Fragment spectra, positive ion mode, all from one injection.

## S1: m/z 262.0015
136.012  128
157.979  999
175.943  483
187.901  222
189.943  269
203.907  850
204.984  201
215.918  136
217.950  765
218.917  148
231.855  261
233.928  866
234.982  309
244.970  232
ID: Reads as inorganic or metal-containing ion. (p = 0.65). Eluted at 3.1 min.

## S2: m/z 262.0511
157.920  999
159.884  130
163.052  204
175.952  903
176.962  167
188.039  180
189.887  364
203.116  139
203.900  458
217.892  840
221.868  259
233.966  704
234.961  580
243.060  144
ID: Reads as inorganic or metal-containing ion. (p = 0.65). Eluted at 3.2 min.

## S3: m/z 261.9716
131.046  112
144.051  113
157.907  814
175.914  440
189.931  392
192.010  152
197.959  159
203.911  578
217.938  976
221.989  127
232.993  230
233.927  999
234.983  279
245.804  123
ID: Reads as inorganic or metal-containing ion. (p = 0.65). Eluted at 4.6 min.

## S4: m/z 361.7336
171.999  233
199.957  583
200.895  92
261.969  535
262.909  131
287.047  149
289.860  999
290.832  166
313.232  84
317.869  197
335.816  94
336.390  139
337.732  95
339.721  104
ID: Reads as inorganic or metal-containing ion. (p = 0.65). Eluted at 18.5 min.

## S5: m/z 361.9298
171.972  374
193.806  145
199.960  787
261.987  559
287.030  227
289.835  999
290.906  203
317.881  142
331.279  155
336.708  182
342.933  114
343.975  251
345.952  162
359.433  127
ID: Reads as inorganic or metal-containing ion. (p = 0.65). Eluted at 18.6 min.

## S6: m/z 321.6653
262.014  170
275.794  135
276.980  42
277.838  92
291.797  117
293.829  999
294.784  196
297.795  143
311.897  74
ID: Reads as inorganic or metal-containing ion. (p = 0.65). Eluted at 18.8 min.

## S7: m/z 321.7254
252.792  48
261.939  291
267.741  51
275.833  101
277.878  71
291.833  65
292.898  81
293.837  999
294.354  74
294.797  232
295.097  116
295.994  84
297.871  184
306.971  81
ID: Reads as inorganic or metal-containing ion. (p = 0.65). Eluted at 18.9 min.

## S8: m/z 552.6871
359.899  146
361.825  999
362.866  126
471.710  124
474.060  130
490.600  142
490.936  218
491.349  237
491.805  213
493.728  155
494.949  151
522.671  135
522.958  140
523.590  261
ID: Reads as inorganic or metal-containing ion. (p = 0.65). Eluted at 19.0 min.

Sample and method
Species: Fungi
MS platform: amaZon X
Preparation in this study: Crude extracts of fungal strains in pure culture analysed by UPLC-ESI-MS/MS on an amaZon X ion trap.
This injection: setting: root endosphere isolate; method: UPLC-ESI-MS/MS, amaZon X; material: crude extract of pure fungal culture
Study: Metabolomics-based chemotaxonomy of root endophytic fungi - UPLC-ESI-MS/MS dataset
